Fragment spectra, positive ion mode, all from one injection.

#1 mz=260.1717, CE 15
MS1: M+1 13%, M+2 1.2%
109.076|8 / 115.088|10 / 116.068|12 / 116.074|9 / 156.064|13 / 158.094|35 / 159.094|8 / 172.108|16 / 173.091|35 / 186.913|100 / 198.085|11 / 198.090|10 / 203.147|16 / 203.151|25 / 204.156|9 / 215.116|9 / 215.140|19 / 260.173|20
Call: By mass alone: 172.108 C7H14N3O2+, 109.076 C6H9N2+. Retention time: 689 s.

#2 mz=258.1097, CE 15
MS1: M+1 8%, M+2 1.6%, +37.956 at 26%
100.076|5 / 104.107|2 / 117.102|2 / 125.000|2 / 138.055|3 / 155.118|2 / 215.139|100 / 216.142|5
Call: Composition C8H21NO6P+; not identified further. Much of the strong signal is not assigned to this ion. Retention time: 671 s.

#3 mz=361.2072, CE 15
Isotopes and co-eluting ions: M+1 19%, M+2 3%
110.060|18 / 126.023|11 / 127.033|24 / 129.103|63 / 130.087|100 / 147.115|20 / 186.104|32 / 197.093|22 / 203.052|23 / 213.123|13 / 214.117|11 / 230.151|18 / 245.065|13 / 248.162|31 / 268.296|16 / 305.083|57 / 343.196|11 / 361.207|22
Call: By mass alone: 130.087 C6H12NO2+, 129.103 C6H13N2O+. Retention time: 666 s.

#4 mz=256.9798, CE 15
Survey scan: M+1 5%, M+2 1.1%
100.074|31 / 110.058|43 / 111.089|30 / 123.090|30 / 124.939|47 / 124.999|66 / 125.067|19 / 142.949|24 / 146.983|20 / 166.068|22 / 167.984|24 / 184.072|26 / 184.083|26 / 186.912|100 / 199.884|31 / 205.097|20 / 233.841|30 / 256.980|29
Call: Neutral losses: C5H8O4 to 124.939. Retention time: 695 s.

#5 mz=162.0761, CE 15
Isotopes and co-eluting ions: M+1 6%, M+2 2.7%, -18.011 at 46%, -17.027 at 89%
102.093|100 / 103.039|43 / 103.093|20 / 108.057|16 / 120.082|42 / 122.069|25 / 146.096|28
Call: Best ion formula, uncertain: C6H12NO4+. This scan alone may not settle the call. Retention time: 666 s.

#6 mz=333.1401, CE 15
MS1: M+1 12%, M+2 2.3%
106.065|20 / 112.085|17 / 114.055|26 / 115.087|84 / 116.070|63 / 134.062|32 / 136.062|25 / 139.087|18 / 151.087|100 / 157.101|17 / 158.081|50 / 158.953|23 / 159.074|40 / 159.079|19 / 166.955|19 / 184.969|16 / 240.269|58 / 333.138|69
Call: Ranked ion formulas (unconfirmed): C12H21N4O7+ (score 0.21, explains 62%). By mass alone: 151.087 C8H11N2O+, 139.087 C7H11N2O+, 116.070 C5H10NO2+, 115.087 C5H11N2O+, 114.055 C5H8NO2+, 106.065 C7H8N+. Retention time: 662 s.

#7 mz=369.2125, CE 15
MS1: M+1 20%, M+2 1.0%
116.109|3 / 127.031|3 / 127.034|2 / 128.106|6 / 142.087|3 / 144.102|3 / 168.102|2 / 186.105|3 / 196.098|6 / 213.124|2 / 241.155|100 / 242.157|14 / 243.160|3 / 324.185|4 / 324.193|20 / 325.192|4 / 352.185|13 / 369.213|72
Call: Ion C17H29N4O5+, likely [M+H]+ of C17H28N4O5; structure open. Confidence 0.72. Retention time: 668 s.
Peak assignments: 196.098: C10H14NO3+ | 241.155: C12H21N2O3+ | 324.193: C16H26N3O4+ loss of CH3NO | 369.213: C17H29N4O5+ precursor

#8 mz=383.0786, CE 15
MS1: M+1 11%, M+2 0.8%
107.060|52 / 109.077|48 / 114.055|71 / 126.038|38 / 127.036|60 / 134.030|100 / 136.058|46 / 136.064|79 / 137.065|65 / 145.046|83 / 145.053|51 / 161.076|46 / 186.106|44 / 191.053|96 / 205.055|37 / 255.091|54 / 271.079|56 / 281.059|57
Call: By mass alone: 114.055 C5H8NO2+, 109.077 C6H9N2+, 107.060 C6H7N2+. Retention time: 664 s.

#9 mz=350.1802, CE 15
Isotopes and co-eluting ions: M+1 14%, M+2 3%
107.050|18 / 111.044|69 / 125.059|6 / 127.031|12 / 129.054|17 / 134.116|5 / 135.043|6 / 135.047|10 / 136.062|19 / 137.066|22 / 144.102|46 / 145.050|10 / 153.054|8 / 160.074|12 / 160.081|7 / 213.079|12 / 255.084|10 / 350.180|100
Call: A weak lead: CAR 8:1;O4, C15H27NO8, [M+H]+. This scan alone may not settle the call. Confidence 0.67. Retention time: 665 s.
Peak assignments: 107.050: C7H7O+ | 111.044: C6H7O2+ | 125.059: C7H9O2+ | 144.102: C7H14NO2+ | 145.050: C6H9O4+ | 153.054: C8H9O3+ | 350.180: C15H28NO8+ precursor

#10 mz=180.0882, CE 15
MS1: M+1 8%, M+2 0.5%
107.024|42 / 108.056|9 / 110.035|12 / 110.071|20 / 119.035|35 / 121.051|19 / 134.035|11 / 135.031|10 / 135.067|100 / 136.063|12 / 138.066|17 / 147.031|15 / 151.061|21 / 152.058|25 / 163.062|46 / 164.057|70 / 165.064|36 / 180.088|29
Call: Ion C7H10N5O+, likely [M+H]+ of C7H9N5O; structure open. Confidence 0.86. Retention time: 679 s.
Peak assignments: 107.024: C5H3N2O+ loss of C2H7N3 | 108.056: C5H6N3+ loss of C2H4N2O | 110.035: C4H4N3O+ loss of C3H6N2 | 110.071: C5H8N3+ loss of C2H2N2O | 119.035: C5H3N4+ loss of C2H7NO | 121.051: C5H5N4+ loss of C2H5NO | 134.035: C6H4N3O+ loss of CH6N2 | 135.031: C5H3N4O+ loss of C2H7N | 135.067: C6H7N4+ loss of CH3NO | 136.063: C5H6N5+ loss of C2H4O | 138.066: C6H8N3O+ loss of CH2N2 | 151.061: C6H7N4O+ loss of CH3N | 152.058: C5H6N5O+ loss of C2H4 | 163.062: C7H7N4O+ loss of NH3 | 164.057: C6H6N5O+ loss of CH4 | 165.064: C6H7N5O+• | 180.088: C7H10N5O+ precursor

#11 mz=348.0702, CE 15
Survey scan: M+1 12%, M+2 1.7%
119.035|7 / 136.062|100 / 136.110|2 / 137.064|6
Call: [M+H]+ of C10H14N5O7P; probably adenosine 5'-monophosphate, Nc1ncnc2c1ncn2C1OC(COP(=O)(O)O)C(O)C1O or a near isomer. Confidence 0.84. Retention time: 674 s.
Chance of each structure for C10H14N5O7P [M+H]+: adenosine 5'-monophosphate, Nc1ncnc2c1ncn2C1OC(COP(=O)(O)O)C(O)C1O, p=30% | 3'-AMP, Nc1ncnc2c1ncn2C1OC(CO)C(OP(=O)(O)O)C1O, p=5% | 2'-Adenylic acid, Nc1ncnc2c1ncn2C1OC(CO)C(O)C1OP(=O)(O)O, p=4% | other, p=61%
Peak assignments: 119.035: C5H3N4+ | 136.062: C5H6N5+

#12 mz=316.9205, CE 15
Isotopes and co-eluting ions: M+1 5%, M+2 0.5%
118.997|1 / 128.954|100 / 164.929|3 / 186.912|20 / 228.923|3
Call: Likely inorganic or metal-containing ion. Confidence 0.80. Retention time: 696 s.

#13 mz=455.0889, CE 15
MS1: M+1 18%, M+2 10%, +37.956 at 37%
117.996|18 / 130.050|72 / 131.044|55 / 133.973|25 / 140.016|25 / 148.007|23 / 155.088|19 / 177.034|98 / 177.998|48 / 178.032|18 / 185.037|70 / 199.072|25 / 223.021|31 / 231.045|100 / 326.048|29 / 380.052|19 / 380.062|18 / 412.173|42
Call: Neutral losses: C5H7NO3 to 326.048. By mass alone: 130.050 C5H8NO3+. Retention time: 680 s.

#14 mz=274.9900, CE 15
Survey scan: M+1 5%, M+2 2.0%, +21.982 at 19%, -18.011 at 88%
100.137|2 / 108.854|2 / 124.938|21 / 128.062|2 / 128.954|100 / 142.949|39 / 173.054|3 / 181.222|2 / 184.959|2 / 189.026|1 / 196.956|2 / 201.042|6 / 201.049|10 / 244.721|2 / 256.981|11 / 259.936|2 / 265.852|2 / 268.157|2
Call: Likely inorganic or metal-containing ion. Confidence 0.80. Retention time: 695 s.

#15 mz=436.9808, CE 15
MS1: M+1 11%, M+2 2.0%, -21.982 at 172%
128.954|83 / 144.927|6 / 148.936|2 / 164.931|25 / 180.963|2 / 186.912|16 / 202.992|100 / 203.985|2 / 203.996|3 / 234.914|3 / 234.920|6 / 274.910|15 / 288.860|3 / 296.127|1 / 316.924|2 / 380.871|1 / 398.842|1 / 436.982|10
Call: Likely inorganic or metal-containing ion. Confidence 0.80. Retention time: 701 s.

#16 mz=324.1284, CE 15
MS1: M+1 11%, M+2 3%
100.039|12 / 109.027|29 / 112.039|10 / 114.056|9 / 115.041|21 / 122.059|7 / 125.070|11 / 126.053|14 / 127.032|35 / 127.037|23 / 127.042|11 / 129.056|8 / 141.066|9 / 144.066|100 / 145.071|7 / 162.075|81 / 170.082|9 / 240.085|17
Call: Best ion formula, uncertain: C12H22NO9+. This scan alone may not settle the call. Retention time: 663 s.

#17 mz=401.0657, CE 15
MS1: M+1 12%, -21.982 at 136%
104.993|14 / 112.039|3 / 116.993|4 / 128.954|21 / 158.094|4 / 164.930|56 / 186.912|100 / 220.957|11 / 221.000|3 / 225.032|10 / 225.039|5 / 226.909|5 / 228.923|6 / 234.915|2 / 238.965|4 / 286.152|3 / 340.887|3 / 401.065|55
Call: Likely inorganic or metal-containing ion. Confidence 0.80. Retention time: 690 s.

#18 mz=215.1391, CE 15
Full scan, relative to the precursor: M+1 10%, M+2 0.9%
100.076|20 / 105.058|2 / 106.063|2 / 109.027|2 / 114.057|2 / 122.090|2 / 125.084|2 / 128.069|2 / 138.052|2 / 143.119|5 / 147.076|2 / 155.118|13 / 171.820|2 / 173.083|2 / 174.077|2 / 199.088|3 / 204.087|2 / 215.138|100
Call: Best ion formula, uncertain: C10H19N2O3+. Confidence 0.53. Retention time: 675 s.
Peak assignments: 100.076: C5H10NO+ | 143.119: C7H15N2O+ loss of C3H4O2 | 147.076: C5H11N2O3+ loss of C5H8 | 155.118: C8H15N2O+ loss of C2H4O2 | 215.138: C10H19N2O3+ precursor

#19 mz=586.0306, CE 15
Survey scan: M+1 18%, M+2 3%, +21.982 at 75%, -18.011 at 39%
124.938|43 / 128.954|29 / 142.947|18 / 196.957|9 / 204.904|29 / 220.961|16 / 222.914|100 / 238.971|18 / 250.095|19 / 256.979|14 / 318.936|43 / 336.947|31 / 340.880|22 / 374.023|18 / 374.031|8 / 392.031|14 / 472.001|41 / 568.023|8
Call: Likely inorganic or metal-containing ion. Confidence 0.80. Retention time: 705 s.

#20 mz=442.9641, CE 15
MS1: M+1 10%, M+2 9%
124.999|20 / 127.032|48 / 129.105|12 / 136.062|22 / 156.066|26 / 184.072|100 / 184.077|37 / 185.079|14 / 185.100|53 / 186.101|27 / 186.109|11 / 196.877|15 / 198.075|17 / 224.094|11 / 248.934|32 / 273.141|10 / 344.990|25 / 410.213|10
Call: Neutral losses: H3PO4 to 344.990. By mass alone: 156.066 C7H10NO3+. Retention time: 679 s.

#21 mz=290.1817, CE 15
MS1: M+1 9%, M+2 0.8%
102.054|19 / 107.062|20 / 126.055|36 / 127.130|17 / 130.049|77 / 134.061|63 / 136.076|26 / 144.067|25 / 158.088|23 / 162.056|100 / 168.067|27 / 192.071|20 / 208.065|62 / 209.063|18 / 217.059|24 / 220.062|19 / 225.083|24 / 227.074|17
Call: Unassigned. Retention time: 669 s.

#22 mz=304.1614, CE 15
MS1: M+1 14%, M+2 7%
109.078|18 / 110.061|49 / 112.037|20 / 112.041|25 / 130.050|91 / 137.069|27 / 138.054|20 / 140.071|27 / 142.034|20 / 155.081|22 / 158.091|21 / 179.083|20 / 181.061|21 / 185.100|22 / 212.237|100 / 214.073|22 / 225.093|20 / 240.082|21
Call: Unassigned. Retention time: 681 s.

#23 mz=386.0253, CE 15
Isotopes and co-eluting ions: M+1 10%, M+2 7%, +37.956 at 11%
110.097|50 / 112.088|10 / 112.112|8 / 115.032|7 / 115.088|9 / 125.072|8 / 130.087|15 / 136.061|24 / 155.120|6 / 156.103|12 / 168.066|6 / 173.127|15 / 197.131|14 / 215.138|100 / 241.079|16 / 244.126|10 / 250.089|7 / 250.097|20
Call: Composition C10H14KN5O7P+; not identified further. Another ion of the same compound would help confirm this. Much of the strong signal is not assigned to this ion. Retention time: 674 s.

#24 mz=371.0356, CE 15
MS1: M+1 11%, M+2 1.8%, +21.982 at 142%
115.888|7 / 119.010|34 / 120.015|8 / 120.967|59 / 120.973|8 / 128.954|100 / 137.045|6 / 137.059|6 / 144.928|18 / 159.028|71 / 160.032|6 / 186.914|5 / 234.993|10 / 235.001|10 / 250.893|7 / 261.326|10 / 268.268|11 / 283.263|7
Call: Composition C10H13N4NaO8P+; not identified further. Much of the strong signal is not assigned to this ion. Retention time: 701 s.

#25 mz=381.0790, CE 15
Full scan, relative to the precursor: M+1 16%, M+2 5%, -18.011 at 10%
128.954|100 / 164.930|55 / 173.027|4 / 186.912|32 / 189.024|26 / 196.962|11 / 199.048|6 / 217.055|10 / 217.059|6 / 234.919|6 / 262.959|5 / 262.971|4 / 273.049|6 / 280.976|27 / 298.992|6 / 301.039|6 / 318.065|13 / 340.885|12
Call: Likely inorganic or metal-containing ion. This scan alone may not settle the call. Confidence 0.78. Retention time: 702 s.

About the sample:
Mass spectrometer: Waters SYNAPT G2-S
